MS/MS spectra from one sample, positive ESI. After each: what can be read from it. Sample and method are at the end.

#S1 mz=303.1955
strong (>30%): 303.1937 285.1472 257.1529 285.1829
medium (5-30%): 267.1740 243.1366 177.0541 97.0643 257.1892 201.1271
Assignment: Composition C19H27O3+; not identified further. Observed at 0.4 min.
Annotated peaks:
  m/z 97.0643 C6H9O+
  m/z 177.0541 C10H9O3+
  m/z 201.1271 C14H17O+
  m/z 243.1366 C16H19O2+ (C3H8O lost)
  m/z 257.1529 C17H21O2+ (C2H6O lost)
  m/z 257.1892 C18H25O+ (CH2O2 lost)
  m/z 267.1740 C19H23O+ (2 H2O lost)
  m/z 285.1829 C19H25O2+ (H2O lost)
  m/z 303.1937 C19H27O3+ (precursor)
Ranked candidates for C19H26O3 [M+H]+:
  formestane, CC12CCC3C(CCC4=C(O)C(=O)CCC43C)C1CCC2=O 5%
  9alpha-hydroxy-androst-4-ene-3,17-dione, CC12CCC3(O)C(CCC4=CC(=O)CCC43C)C1CCC2=O 5%
  CC12CCC3C(CC=C4CC(=O)CCC43C)C1CC(O)C2=O 4%
  CC12CCC3C(CCC4=CC(=O)CCC43C)C1CC(=O)OC2 3%
  not listed 83%

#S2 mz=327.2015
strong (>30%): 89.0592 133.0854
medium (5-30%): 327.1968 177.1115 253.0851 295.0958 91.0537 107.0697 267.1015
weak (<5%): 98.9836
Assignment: [M+H]+ of C14H30O8; probably heptaethylene glycol, OCCOCCOCCOCCOCCOCCOCCO or a near isomer. Observed at 0.5 min.
Annotated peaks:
  m/z 89.0592 C4H9O2+
  m/z 91.0537 C7H7+
  m/z 107.0697 C4H11O3+
  m/z 133.0854 C6H13O3+
  m/z 177.1115 C8H17O4+
  m/z 327.1968 C14H31O8+ (precursor)
Ranked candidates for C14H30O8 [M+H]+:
  heptaethylene glycol, OCCOCCOCCOCCOCCOCCOCCO 44%
  not listed 56%

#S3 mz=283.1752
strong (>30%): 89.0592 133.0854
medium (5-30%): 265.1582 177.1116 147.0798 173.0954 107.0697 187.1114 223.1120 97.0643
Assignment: Ranked ion formulas (unconfirmed): C12H27O7+, score 0.68. If right, neutral C12H26O7, [M+H]+. If C12H27O7+: peaks explained: 177.1116 C8H17O4+, 147.0798 C10H11O+, 133.0854 C6H13O3+, 107.0697 C4H11O3+, 97.0643 C6H9O+, 89.0592 C4H9O2+. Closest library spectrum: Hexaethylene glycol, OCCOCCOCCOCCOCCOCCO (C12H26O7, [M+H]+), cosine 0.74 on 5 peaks; too weak to name it. Observed at 0.5 min.

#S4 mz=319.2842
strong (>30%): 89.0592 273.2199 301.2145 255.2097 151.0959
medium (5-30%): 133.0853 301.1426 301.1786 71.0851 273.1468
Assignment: [M+H]+ of C18H38O4; probably Triethylene Glycol Monododecyl Ether, CCCCCCCCCCCCOCCOCCOCCO or a near isomer. Observed at 0.5 min.

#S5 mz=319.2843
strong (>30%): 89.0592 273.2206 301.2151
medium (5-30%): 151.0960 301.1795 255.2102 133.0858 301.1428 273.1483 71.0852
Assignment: [M+H]+ of C18H38O4; probably Triethylene Glycol Monododecyl Ether, CCCCCCCCCCCCOCCOCCOCCO or a near isomer. Observed at 0.6 min.

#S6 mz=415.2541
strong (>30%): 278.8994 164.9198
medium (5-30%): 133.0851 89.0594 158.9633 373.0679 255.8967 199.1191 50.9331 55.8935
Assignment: Composition C18H39O10+; not identified further. This scan alone may not settle the call. Much of the strong signal is not assigned to this ion. Observed at 0.6 min.

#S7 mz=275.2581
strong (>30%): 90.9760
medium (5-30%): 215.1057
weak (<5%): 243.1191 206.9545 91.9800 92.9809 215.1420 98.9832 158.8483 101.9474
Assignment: Ion formula probably C16H35O3+. This ion alone may not settle the call. Observed at 0.6 min.

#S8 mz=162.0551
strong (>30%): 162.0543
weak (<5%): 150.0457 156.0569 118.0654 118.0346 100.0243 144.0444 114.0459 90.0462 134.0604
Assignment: Composition C9H8NO2+; not identified further. This scan alone may not settle the call. Observed at 0.6 min.

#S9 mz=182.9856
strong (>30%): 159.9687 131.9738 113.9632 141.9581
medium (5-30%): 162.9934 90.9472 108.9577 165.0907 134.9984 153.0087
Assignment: Reads as inorganic or metal-containing ion. This scan alone may not settle the call. Observed at 0.7 min.

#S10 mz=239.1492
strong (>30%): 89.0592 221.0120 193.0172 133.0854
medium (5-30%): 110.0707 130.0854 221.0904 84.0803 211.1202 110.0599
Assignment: Fragments with one fitting formula: 133.0854 C6H13O3+, 130.0854 C6H12NO2+, 110.0707 C5H8N3+, 110.0599 C6H8NO+, 89.0592 C4H9O2+, 84.0803 C5H10N+. No confident formula. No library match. Observed at 0.8 min.

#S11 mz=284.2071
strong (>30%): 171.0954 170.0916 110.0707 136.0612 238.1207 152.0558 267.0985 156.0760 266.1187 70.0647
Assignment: Composition C12H30NO6+; not identified further. This scan alone may not settle the call. Observed at 0.8 min.

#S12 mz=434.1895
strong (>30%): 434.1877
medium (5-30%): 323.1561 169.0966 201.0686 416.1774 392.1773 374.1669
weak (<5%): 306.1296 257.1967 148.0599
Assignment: Losses from the precursor: H2O to 416.1774, C2H2O to 392.1773, C2H4O2 to 374.1669. Fragments with one fitting formula: 169.0966 C8H13N2O2+, 148.0599 C5H10NO4+. Ranked ion formulas (unconfirmed): C19H29N3NaO7+, score 0.43. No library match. Observed at 1.0 min.

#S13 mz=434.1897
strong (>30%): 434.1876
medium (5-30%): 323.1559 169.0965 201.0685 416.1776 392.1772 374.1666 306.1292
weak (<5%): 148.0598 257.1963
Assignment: Losses from the precursor: H2O to 416.1776, C2H2O to 392.1772, C2H4O2 to 374.1666. Ranked ion formulas (unconfirmed): C25H28N3O2S+, score 0.61; C19H29N3NaO7+, score 0.16; C17H32N5O4S2+, score 0.11. If right, neutral C25H27N3O2S, [M+H]+. If C25H28N3O2S+: peaks explained: 416.1776 C25H26N3OS+, 392.1772 C23H26N3OS+, 374.1666 C23H24N3S+, 323.1559 C20H23N2S+, 306.1292 C20H20NS+, 169.0965 C8H13N2O2+. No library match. Observed at 1.0 min.

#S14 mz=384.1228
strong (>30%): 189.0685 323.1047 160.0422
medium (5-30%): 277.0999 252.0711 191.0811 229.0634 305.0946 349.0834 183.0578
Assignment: [M+H]+ of C16H21N3O6S; a weak lead is amoxicilloic acid, CC1(C)SC(C(NC(=O)C(N)c2ccc(O)cc2)C(=O)O)NC1C(=O)O or something close to it. Observed at 1.1 min.
Annotated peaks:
  m/z 160.0422 C6H10NO2S+
  m/z 183.0578 C8H11N2OS+
  m/z 191.0811 C10H11N2O2+
  m/z 229.0634 C9H13N2O3S+
  m/z 252.0711 C15H12N2S+•
  m/z 277.0999 C14H17N2O2S+
  m/z 305.0946 C15H17N2O3S+ (CH5NO3 lost)
  m/z 323.1047 C15H19N2O4S+ (CH3NO2 lost)
  m/z 349.0834 C16H17N2O5S+ (H2O + NH3 lost)
Ranked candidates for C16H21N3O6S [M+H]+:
  amoxicilloic acid, CC1(C)SC(C(NC(=O)C(N)c2ccc(O)cc2)C(=O)O)NC1C(=O)O 51%
  CC(C)(S)C(N=CC(NC(=O)C(N)c1ccc(O)cc1)C(=O)O)C(=O)O 5%
  not listed 44%

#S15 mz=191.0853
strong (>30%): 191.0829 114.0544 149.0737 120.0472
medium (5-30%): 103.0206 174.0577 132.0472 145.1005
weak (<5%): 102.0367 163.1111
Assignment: Ion C7H15N2O2S+, likely [M+H]+ of C7H14N2O2S; structure open. Observed at 1.2 min.
Annotated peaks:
  m/z 102.0367 C4H8NS+ (C3H7NO2 lost)
  m/z 103.0206 C4H7OS+ (C3H8N2O lost)
  m/z 114.0544 C5H8NO2+ (C2H7NS lost)
  m/z 120.0472 C4H10NOS+ (C3H5NO lost)
  m/z 132.0472 C5H10NOS+ (C2H5NO lost)
  m/z 149.0737 C5H13N2OS+ (C2H2O lost)
  m/z 174.0577 C7H12NO2S+ (NH3 lost)
  m/z 191.0829 C7H15N2O2S+ (precursor)
Ranked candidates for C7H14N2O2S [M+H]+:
  S-[2-(3-aminopropanoylamino)ethyl] ethanethioate, CC(=O)SCCNC(=O)CCN 38%
  CC(=O)NCCC(=O)SCCN (in silico) 4%
  not listed 58%

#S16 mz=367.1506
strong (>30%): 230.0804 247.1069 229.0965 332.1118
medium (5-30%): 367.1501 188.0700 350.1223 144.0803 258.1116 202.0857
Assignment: [M+H]+ of C17H22N2O7; probably 1-beta-D-Glucopyranosyl-L-tryptophan, NC(Cc1cn(C2OC(CO)C(O)C(O)C2O)c2ccccc12)C(=O)O or a near isomer. Observed at 1.2 min.
Annotated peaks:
  m/z 144.0803 C10H10N+
  m/z 188.0700 C11H10NO2+
  m/z 202.0857 C12H12NO2+
  m/z 229.0965 C13H13N2O2+
  m/z 230.0804 C13H12NO3+
  m/z 247.1069 C13H15N2O3+
  m/z 258.1116 C15H16NO3+
  m/z 332.1118 C17H18NO6+ (H2O + NH3 lost)
  m/z 350.1223 C17H20NO7+ (NH3 lost)
  m/z 367.1501 C17H23N2O7+ (precursor)
Ranked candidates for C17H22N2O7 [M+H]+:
  Tryptophan 2-C-mannoside, NC(Cc1c(C2OC(CO)C(O)C(O)C2O)[nH]c2ccccc12)C(=O)O 30%
  O=C(O)C1Cc2c([nH]c3ccccc23)C(C(O)C(O)C(O)C(O)CO)N1 12%
  1-beta-D-Glucopyranosyl-L-tryptophan, NC(Cc1cn(C2OC(CO)C(O)C(O)C2O)c2ccccc12)C(=O)O 10%
  not listed 48%

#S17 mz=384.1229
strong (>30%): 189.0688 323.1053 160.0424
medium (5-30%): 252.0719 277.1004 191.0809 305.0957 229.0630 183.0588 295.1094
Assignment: [M+H]+ of C16H21N3O6S; a weak lead is amoxicilloic acid, CC1(C)SC(C(NC(=O)C(N)c2ccc(O)cc2)C(=O)O)NC1C(=O)O or something close to it. Observed at 1.2 min.
Annotated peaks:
  m/z 160.0424 C6H10NO2S+
  m/z 183.0588 C8H11N2OS+
  m/z 191.0809 C10H11N2O2+
  m/z 229.0630 C9H13N2O3S+
  m/z 295.1094 C14H19N2O3S+ (C2H3NO3 lost)
  m/z 323.1053 C15H19N2O4S+ (CH3NO2 lost)
Ranked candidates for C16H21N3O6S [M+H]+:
  amoxicilloic acid, CC1(C)SC(C(NC(=O)C(N)c2ccc(O)cc2)C(=O)O)NC1C(=O)O 50%
  CC(C)(S)C(N=CC(NC(=O)C(N)c1ccc(O)cc1)C(=O)O)C(=O)O 5%
  not listed 45%

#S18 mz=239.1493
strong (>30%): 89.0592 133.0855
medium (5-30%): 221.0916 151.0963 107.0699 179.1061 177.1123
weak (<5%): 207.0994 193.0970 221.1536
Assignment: Ranked ion formulas (unconfirmed): C10H23O6+, score 0.76. If right, neutral C10H22O6, [M+H]+. If C10H23O6+: fragments: 177.1123 C8H17O4+, 151.0963 C6H15O4+, 133.0855 C6H13O3+, 107.0699 C4H11O3+, 89.0592 C4H9O2+. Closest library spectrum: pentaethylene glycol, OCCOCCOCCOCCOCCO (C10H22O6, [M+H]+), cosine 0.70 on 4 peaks; too weak to name it. Observed at 1.2 min.

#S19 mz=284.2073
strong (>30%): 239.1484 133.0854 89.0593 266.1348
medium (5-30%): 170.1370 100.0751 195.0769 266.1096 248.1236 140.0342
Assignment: Composition C12H30NO6+; not identified further. This scan alone may not settle the call. Observed at 1.2 min.
Annotated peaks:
  m/z 89.0593 C4H9O2+
  m/z 133.0854 C6H13O3+
  m/z 239.1484 C10H23O6+ (C2H7N lost)

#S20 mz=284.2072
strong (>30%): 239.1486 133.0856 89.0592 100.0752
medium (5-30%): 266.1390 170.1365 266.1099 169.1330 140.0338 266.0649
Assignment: Composition C12H30NO6+; not identified further. Likely class: Organooxygen compounds. This scan alone may not settle the call. Observed at 1.3 min.
Annotated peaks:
  m/z 89.0592 C4H9O2+
  m/z 133.0856 C6H13O3+
  m/z 239.1486 C10H23O6+ (C2H7N lost)

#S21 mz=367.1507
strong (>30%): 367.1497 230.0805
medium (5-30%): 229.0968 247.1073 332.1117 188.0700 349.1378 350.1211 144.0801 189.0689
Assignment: [M+H]+ of C17H22N2O7; best candidate, uncertain: Tryptophan 2-C-mannoside, NC(Cc1c(C2OC(CO)C(O)C(O)C2O)[nH]c2ccccc12)C(=O)O. Observed at 1.4 min.
Annotated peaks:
  m/z 144.0801 C10H10N+
  m/z 188.0700 C11H10NO2+
  m/z 189.0689 C15H9+
  m/z 229.0968 C13H13N2O2+
  m/z 230.0805 C13H12NO3+
  m/z 247.1073 C13H15N2O3+
  m/z 332.1117 C17H18NO6+ (H2O + NH3 lost)
  m/z 349.1378 C17H21N2O6+ (H2O lost)
  m/z 350.1211 C17H20NO7+ (NH3 lost)
  m/z 367.1497 C17H23N2O7+ (precursor)
Ranked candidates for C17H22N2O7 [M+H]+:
  Tryptophan 2-C-mannoside, NC(Cc1c(C2OC(CO)C(O)C(O)C2O)[nH]c2ccccc12)C(=O)O 57%
  O=C(O)C1Cc2c([nH]c3ccccc23)C(C(O)C(O)C(O)C(O)CO)N1 10%
  1-beta-D-Glucopyranosyl-L-tryptophan, NC(Cc1cn(C2OC(CO)C(O)C(O)C2O)c2ccccc12)C(=O)O 6%
  not listed 27%

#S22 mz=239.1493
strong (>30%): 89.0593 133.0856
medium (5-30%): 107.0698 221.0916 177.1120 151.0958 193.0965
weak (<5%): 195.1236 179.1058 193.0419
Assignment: Fragments with one fitting formula: 151.0958 C6H15O4+, 133.0856 C6H13O3+, 107.0698 C4H11O3+, 89.0593 C4H9O2+. Ranked ion formulas (unconfirmed): C10H23O6+, score 0.46. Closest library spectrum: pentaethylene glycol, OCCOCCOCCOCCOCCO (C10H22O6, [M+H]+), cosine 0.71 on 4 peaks; too weak to name it. Observed at 1.4 min.

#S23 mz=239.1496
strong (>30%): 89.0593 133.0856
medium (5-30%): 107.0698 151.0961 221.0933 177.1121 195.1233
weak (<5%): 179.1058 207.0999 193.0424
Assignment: [M+H]+ of C10H22O6; probably pentaethylene glycol, OCCOCCOCCOCCOCCO or a near isomer. Likely class: Organooxygen compounds. Observed at 1.4 min.
Annotated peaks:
  m/z 89.0593 C4H9O2+
  m/z 107.0698 C4H11O3+
  m/z 133.0856 C6H13O3+
  m/z 151.0961 C6H15O4+ (C4H8O2 lost)
  m/z 177.1121 C8H17O4+ (C2H6O2 lost)
Ranked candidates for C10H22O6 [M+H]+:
  pentaethylene glycol, OCCOCCOCCOCCOCCO 49%
  not listed 51%

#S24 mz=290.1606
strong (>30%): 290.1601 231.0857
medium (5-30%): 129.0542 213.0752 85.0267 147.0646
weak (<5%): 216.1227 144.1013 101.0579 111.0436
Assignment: Probably CAR 6:1;O2, C13H23NO6, as [M+H]+. Observed at 1.4 min.
Annotated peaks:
  m/z 111.0436 C6H7O2+
  m/z 129.0542 C6H9O3+
  m/z 144.1013 C7H14NO2+
  m/z 147.0646 C6H11O4+
  m/z 213.0752 C10H13O5+ (C3H11NO lost)
  m/z 216.1227 C10H18NO4+ (C3H6O2 lost)
  m/z 231.0857 C10H15O6+ (C3H9N lost)
  m/z 290.1601 C13H24NO6+ (precursor)

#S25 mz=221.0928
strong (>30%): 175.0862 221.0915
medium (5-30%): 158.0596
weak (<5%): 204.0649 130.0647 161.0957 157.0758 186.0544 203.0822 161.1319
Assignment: [M+H]+ of C11H12N2O3; best candidate, uncertain: Oxindolylalanine, NC(CC1C(=O)Nc2ccccc21)C(=O)O. Observed at 1.4 min.
Annotated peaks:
  m/z 158.0596 C10H8NO+ (CH5NO2 lost)
  m/z 175.0862 C10H11N2O+ (CH2O2 lost)
  m/z 204.0649 C11H10NO3+ (NH3 lost)
  m/z 221.0915 C11H13N2O3+ (precursor)
Ranked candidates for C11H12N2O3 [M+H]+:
  Oxindolylalanine, NC(CC1C(=O)Nc2ccccc21)C(=O)O 63%
  O=C(O)C1CC2c3ccccc3NOC2N1 4%
  2-(3-amino-2-oxo-3,4-dihydro-1H-quinolin-4-yl)acetic acid, NC1C(=O)Nc2ccccc2C1CC(=O)O 4%
  O=C(O)C1CC2(O)c3ccccc3NC2N1 3%
  not listed 26%

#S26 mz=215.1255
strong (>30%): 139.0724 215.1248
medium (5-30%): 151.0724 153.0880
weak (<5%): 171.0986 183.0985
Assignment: [M+H]+ of C7H14N6O2; a weak lead is 2-N,4-N-bis(methoxymethyl)-1,3,5-triazine-2,4,6-triamine, COCNc1nc(N)nc(NCOC)n1 or something close to it. Observed at 1.4 min.
Ranked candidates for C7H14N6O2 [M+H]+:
  2-N,2-N-bis(methoxymethyl)-1,3,5-triazine-2,4,6-triamine, COCN(COC)c1nc(N)nc(N)n1 30%
  2-N,4-N-bis(methoxymethyl)-1,3,5-triazine-2,4,6-triamine, COCNc1nc(N)nc(NCOC)n1 30%
  not listed 40%

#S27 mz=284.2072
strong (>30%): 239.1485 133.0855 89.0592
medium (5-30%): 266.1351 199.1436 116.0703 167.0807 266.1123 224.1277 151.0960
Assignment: Ion C12H30NO6+, likely [M+NH4]+ of C12H26O6; structure open. Likely class: Organooxygen compounds. This scan alone may not settle the call. Observed at 1.5 min.
Annotated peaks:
  m/z 89.0592 C4H9O2+
  m/z 133.0855 C6H13O3+
  m/z 151.0960 C6H15O4+
  m/z 239.1485 C10H23O6+ (C2H7N lost)
Ranked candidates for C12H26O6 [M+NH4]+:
  3,6,9,12,15-Pentaoxaheptadecan-1-ol, CCOCCOCCOCCOCCOCCO 49%
  not listed 51%

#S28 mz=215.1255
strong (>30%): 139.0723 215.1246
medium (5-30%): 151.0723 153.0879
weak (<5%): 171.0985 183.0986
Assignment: [M+H]+ of C7H14N6O2; a weak lead is 2-N,4-N-bis(methoxymethyl)-1,3,5-triazine-2,4,6-triamine, COCNc1nc(N)nc(NCOC)n1 or something close to it. Observed at 1.5 min.
Ranked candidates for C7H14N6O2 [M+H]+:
  2-N,2-N-bis(methoxymethyl)-1,3,5-triazine-2,4,6-triamine, COCN(COC)c1nc(N)nc(N)n1 30%
  2-N,4-N-bis(methoxymethyl)-1,3,5-triazine-2,4,6-triamine, COCNc1nc(N)nc(NCOC)n1 30%
  not listed 40%

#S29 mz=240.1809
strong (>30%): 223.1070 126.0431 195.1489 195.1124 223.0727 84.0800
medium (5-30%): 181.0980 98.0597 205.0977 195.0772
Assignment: Composition C10H26NO5+; not identified further. This scan alone may not settle the call. Much of the strong signal is not assigned to this ion. Observed at 1.6 min.

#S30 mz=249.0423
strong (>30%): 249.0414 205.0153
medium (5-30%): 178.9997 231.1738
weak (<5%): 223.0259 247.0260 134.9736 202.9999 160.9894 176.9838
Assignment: Probably not a sample metabolite as such: iron adduct ion, FeC8H17O5+. Observed at 1.6 min.

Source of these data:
Source given for the study: environmental samples
Acquired on: LTQ Orbitrap Elite
Preparation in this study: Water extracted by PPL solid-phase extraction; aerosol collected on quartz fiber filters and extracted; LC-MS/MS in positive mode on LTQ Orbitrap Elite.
This injection: method: LC-MS/MS positive mode, LTQ Orbitrap Elite; site: Tijuana River; material: seawater or river water; setting: river water (Tijuana River); extract: PPL solid-phase extraction; latitude and longitude as deposited: 32.55 N, 117.08 W
Dataset: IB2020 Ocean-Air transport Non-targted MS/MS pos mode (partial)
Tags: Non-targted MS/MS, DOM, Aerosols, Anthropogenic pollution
